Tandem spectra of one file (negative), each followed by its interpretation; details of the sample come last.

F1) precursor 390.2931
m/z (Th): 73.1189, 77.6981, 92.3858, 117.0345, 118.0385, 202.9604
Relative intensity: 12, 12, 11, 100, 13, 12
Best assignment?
Ion formula probably C21H41O6-. The selected precursor is its M+1 isotope peak. RT = 182 s CE 30.

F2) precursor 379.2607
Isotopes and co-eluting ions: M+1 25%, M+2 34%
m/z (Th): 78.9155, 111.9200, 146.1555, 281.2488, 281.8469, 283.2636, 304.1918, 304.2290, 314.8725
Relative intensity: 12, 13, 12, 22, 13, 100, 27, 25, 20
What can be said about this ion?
Precursor loses C2H5NO2 to 304.2290. Candidate ion formulas, none certain: C20H40ClO4- (23% of fragment height). RT = 186 s CE 30.

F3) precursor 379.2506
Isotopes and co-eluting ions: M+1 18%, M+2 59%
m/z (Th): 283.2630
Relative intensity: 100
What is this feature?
Ion formula probably C22H35O5-. This scan alone may not settle the call. RT = 191 s CE 30.

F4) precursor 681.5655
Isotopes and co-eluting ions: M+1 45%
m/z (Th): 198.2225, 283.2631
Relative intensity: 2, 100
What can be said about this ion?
Ion formula probably C41H77O7-. RT = 192 s CE 30.

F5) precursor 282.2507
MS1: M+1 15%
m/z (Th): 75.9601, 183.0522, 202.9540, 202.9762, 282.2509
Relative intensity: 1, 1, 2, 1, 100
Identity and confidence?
Ion formula probably C18H33O2-. The selected precursor is its M+1 isotope peak. RT = 200 s CE 30.

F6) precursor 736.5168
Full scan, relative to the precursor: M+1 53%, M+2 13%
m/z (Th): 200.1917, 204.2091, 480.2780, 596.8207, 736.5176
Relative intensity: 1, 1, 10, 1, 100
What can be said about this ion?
Ion formula probably C42H74NO7S-. RT = 211 s CE 30.
Structure candidates for C42H75NO7S [M-H]-, most likely first: CCCCCCCCCCCCCCCC(=O)OC1CCC2(C)C(CCC3C2CC(O)C2(C)C(C(C)CCC(=O)NCCS(=O)(=O)O)CCC32)C1 0.33; none of these 0.67

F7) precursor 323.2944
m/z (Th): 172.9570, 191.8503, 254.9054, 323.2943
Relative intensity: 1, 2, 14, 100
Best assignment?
Ion formula probably C21H39O2-. RT = 215 s CE 30.

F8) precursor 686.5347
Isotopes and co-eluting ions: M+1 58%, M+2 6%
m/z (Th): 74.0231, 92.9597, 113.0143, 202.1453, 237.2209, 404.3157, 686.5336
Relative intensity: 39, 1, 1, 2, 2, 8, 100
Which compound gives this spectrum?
Ion formula probably C42H72NO6-. RT = 216 s CE 30.

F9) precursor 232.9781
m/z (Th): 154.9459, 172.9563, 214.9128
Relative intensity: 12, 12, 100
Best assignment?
Likely inorganic or metal-containing ion. The spectrum may be mixed. RT = 217 s CE 30.

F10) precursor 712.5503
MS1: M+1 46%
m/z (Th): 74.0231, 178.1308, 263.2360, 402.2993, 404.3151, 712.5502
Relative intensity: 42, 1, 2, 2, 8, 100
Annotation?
Ion C44H74NO6-, likely [M-H]- of C44H75NO6; structure open. RT = 218 s CE 30.

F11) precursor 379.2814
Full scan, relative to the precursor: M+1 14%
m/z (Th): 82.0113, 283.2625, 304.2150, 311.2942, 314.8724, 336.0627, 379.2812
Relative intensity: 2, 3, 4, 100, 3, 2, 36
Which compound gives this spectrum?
Ion C21H40NaO4-, likely [M+Na-2H]- of C21H42O4; structure open. This ion alone may not settle the call. RT = 227 s CE 30.

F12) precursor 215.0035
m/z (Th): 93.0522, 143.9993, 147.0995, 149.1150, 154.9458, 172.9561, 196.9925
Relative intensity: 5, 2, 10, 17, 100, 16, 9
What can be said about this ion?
Candidate ion formulas, none certain: C8H8ClN2OS- (54% of fragment height); C10H9Cl2O- (50% of fragment height); C7H8N2O2PS- (62% of fragment height). The spectrum may be mixed. RT = 236 s CE 30.

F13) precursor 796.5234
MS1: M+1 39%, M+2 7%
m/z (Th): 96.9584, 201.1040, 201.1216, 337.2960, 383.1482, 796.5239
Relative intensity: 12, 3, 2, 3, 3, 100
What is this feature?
Ion formula probably C40H78NO12S-. RT = 237 s CE 30.

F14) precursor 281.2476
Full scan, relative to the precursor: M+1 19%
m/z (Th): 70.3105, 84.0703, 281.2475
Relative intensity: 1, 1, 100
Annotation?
Composition C18H33O2-; not identified further. This scan alone may not settle the call. RT = 240 s CE 30.

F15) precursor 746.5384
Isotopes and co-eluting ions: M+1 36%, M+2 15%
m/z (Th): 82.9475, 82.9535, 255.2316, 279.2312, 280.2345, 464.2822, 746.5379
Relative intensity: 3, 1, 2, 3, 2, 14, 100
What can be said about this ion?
Likely CCCCCCCCC=CCCCCCCCC(=O)OC1CCC2(C)C(CCC3C2CCC2(C)C(C(C)CCC(=O)NCCS(=O)(=O)O)CCC32)C1 or a close isomer (C44H77NO6S, [M-H]-). Class: Steroids and steroid derivatives. RT = 240 s CE 30.
Structure candidates for C44H77NO6S [M-H]-, most likely first: CCCCCCCCC=CCCCCCCCC(=O)OC1CCC2(C)C(CCC3C2CCC2(C)C(C(C)CCC(=O)NCCS(=O)(=O)O)CCC32)C1 0.72; none of these 0.28

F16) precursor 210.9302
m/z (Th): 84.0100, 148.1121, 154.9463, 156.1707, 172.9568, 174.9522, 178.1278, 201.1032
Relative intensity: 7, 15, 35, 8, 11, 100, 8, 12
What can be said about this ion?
Likely inorganic or metal-containing ion. RT = 246 s CE 30.

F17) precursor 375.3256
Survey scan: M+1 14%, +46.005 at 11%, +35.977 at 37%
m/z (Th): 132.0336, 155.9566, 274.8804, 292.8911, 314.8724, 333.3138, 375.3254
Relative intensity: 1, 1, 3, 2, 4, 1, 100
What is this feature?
Precursor loses C2H2O to 333.3138. Ion C25H43O2-, likely [M-H]- of C25H44O2; structure open. RT = 254 s CE 30.

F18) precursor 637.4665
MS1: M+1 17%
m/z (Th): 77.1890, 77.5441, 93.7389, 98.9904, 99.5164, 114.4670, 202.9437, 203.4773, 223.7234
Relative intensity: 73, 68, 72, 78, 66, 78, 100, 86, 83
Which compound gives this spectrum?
Composition C37H65O8-; not identified further. This scan alone may not settle the call. Some main peaks are unassigned, so the spectrum may be mixed. RT = 255 s CE 30.

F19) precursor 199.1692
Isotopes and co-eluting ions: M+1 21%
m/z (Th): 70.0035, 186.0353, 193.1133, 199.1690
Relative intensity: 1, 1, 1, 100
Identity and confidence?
Ion formula probably C12H23O2-. RT = 258 s CE 30.

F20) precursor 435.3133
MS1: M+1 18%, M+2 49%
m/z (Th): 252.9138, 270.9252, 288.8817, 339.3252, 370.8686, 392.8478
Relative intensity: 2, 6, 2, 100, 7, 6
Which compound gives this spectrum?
Candidate ion formulas, none certain: C23H47O5S- (41% of fragment height). RT = 264 s CE 30.

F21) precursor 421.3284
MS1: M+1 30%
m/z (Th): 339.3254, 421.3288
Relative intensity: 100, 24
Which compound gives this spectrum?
Composition C26H45O4-; not identified further. This scan alone may not settle the call. RT = 264 s CE 30.
Structure candidates for C25H44O2 [M+HCOO]-, most likely first: 5-Nonadecylresorcinol, CCCCCCCCCCCCCCCCCCCc1cc(O)cc(O)c1 0.30; none of these 0.70

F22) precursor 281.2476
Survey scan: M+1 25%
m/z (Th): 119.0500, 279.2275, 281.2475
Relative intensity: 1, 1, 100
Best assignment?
Ion formula probably C18H33O2-. Possibly formed in the source. RT = 271 s CE 30.

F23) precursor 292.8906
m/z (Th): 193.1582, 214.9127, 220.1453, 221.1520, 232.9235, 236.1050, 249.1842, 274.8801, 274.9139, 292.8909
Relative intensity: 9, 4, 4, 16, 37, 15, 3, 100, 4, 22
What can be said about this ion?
Likely inorganic or metal-containing ion. The spectrum may be mixed. RT = 278 s CE 30.

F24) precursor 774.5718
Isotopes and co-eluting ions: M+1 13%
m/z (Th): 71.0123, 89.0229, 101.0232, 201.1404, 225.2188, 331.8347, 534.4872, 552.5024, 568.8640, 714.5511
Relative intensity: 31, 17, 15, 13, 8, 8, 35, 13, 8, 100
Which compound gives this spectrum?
Precursor loses C2H4O2 to 714.5511. Ion C42H80NO11-, likely [M+CH3COO]- of C40H77NO9; structure open. Class: Sphingolipids. This scan alone may not settle the call. RT = 283 s CE 30.

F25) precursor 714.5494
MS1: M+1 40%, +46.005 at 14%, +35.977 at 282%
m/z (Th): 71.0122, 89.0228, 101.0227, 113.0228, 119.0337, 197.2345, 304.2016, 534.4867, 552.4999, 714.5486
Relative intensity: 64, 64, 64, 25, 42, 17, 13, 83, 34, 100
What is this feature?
Precursor loses C6H12O6 to 534.4867. Ion C40H76NO9-, likely [M-H]- of C40H77NO9; structure open. RT = 283 s CE 30.

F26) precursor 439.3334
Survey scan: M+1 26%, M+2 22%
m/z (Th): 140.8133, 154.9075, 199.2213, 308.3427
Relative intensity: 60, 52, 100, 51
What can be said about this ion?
Composition C27H48ClO2-; not identified further. This ion alone may not settle the call. Some main peaks are unassigned, so the spectrum may be mixed. RT = 291 s CE 30.

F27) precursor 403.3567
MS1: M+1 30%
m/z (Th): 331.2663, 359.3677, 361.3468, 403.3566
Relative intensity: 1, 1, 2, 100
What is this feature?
Likely 5-henicosylbenzene-1,3-diol, CCCCCCCCCCCCCCCCCCCCCc1cc(O)cc(O)c1 or a close isomer (C27H48O2, [M-H]-). RT = 292 s CE 30.
Structure candidates for C27H48O2 [M-H]-, most likely first: 5-henicosylbenzene-1,3-diol, CCCCCCCCCCCCCCCCCCCCCc1cc(O)cc(O)c1 0.37; 4-(7,7-dimethylnonyl)-5-(7,7-dimethyloctyl)benzene-1,3-diol, CCC(C)(C)CCCCCCc1c(O)cc(O)cc1CCCCCCC(C)(C)C 0.06; none of these 0.57

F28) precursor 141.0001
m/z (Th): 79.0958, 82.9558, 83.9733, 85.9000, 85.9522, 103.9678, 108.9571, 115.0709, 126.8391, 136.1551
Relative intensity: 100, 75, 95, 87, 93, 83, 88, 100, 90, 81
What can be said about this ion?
Likely inorganic or metal-containing ion. The spectrum may be mixed. RT = 301 s CE 30.

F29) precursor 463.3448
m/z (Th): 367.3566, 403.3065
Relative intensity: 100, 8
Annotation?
Candidate ion formulas, none certain: C25H51O5S- (63% of fragment height). The spectrum may be mixed. RT = 307 s CE 30.

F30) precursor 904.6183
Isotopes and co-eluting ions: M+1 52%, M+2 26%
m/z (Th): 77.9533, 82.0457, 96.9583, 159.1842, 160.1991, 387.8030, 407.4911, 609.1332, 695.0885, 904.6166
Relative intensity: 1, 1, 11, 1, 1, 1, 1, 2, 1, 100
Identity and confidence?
Ion formula probably C48H90NO12S-. RT = 316 s CE 30.

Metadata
Mass spectrometer: Thermo Q Exactive Plus Orbitrap
Study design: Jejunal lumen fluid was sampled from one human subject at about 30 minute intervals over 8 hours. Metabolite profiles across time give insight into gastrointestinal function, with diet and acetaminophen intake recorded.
Method: CSH, negative mode
Run type: pooled QC
Run details: material: Jejunum
Data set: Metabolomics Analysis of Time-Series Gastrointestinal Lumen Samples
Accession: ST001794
